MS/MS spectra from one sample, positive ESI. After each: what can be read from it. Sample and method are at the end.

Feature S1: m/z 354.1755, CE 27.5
55.0545 294 C4H7+
69.0699 274 C5H9+
70.0651 267
83.0854 999 C6H11+
84.0807 198
109.0282 120 C6H5O2+
111.0803 332 C7H11O+
120.0806 187
127.0388 146 C6H7O3+
130.0649 301
134.0598 163
150.0549 237 C8H8NO2+
152.0705 242 C8H10NO2+
157.0858 121 C8H13O3+
175.0963 592 C8H15O4+
283.1166 136 C14H19O6+ (H9NO3 lost)
301.1275 179 C14H21O7+ (2 H2O + NH3 lost)
319.1389 170 C14H23O8+ (H2O + NH3 lost)
ID: Tentative composition C14H28NO9+.

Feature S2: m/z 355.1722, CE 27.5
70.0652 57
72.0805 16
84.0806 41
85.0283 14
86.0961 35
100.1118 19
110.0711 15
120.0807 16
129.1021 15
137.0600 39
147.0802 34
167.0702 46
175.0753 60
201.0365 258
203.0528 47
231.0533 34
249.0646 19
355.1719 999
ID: Formula candidates: C14H23N6O5+ (score 0.25, explains 91%). Low-mass fragments fit 137.0600 C8H9O2+, 129.1021 C6H13N2O+, 120.0807 C8H10N+, 110.0711 C5H8N3+, 100.1118 C6H14N+, 86.0961 C5H12N+, 85.0283 C4H5O2+, 84.0806 C5H10N+, 72.0805 C4H10N+, 70.0652 C4H8N+. Possible markers: 84.0806 (lysine or pipecolate immonium), 70.0652 (proline immonium).

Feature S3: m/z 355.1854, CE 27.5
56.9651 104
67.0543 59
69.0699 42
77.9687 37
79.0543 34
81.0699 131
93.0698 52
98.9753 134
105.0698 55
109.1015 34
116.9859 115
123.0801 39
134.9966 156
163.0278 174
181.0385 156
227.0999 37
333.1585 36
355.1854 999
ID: Low-mass fragments fit 123.0801 C8H11O+, 109.1015 C8H13+, 105.0698 C8H9+, 93.0698 C7H9+, 81.0699 C6H9+, 79.0543 C6H7+, 69.0699 C5H9+, 67.0543 C5H7+.

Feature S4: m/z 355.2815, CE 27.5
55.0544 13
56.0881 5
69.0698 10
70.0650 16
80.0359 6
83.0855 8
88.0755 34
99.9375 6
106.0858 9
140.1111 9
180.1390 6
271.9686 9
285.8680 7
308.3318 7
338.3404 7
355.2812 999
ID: Low-mass fragments fit 106.0858 C4H12NO2+, 88.0755 C4H10NO+, 83.0855 C6H11+, 70.0650 C4H8N+, 69.0698 C5H9+, 55.0544 C4H7+. Possible markers: 70.0650 (proline immonium).

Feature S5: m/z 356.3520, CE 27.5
55.0545 187 C4H7+
57.0700 36 C4H9+
58.0653 7
67.0541 12 C5H7+
69.0699 126 C5H9+
70.0651 216 C4H8N+
71.0853 9
81.0700 7
83.0854 54 C6H11+
88.0755 265 C4H10NO+
92.1090 10
97.1011 20 C7H13+
102.0911 68 C5H12NO+
106.0861 127 C4H12NO2+
312.3256 10
338.3417 90 C22H44NO+ (H2O lost)
356.3516 999 C22H46NO2+ precursor
ID: Likely n-oleyldiethanolamine, CCCCCCCCC=CCCCCCCCCN(CCO)CCO or a close isomer (C22H45NO2, [M+H]+).
Ranked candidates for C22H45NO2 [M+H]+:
  n-oleyldiethanolamine, CCCCCCCCC=CCCCCCCCCN(CCO)CCO 0.72
  something else 0.28

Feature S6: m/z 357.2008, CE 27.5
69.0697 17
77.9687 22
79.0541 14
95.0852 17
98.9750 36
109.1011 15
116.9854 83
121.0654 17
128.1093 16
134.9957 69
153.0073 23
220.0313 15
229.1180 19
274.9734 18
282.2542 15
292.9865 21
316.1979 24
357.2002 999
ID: Low-mass fragments fit 109.1011 C8H13+, 95.0852 C7H11+, 79.0541 C6H7+, 69.0697 C5H9+.

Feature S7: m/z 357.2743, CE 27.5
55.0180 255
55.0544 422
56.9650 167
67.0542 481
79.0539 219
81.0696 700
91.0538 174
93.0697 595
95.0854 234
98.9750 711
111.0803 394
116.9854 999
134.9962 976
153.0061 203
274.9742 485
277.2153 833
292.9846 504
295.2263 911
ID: Low-mass fragments fit 111.0803 C7H11O+, 95.0854 C7H11+, 93.0697 C7H9+, 91.0538 C7H7+, 81.0696 C6H9+, 79.0539 C6H7+, 67.0542 C5H7+, 55.0544 C4H7+, 55.0180 C3H3O+. Possible markers: 91.0538 (benzyl or tropylium).

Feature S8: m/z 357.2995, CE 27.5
55.0545 918 C4H7+
57.0701 367 C4H9+
67.0542 933 C5H7+
69.0698 999 C5H9+
71.0853 200 C5H11+
79.0540 480 C6H7+
81.0697 719 C6H9+
83.0853 679 C6H11+
93.0697 615 C7H9+
95.0853 751 C7H11+
97.1009 364 C7H13+
107.0853 318 C8H11+
109.1011 352 C8H13+
121.1010 456 C9H13+
135.1163 407 C10H15+
247.2413 200 C18H31+
265.2516 574 C18H33O+ (C3H8O3 lost)
339.2875 363 C21H39O3+ (H2O lost)
ID: Tentatively the lipid MG 18:1 (C21H40O4, [M+H]+).

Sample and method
Organism listed for the study: Manihot esculenta
Instrument: Q Exactive
Data set: Reference metabolome of Manihot esculenta, several tissues, redundant spectra removed
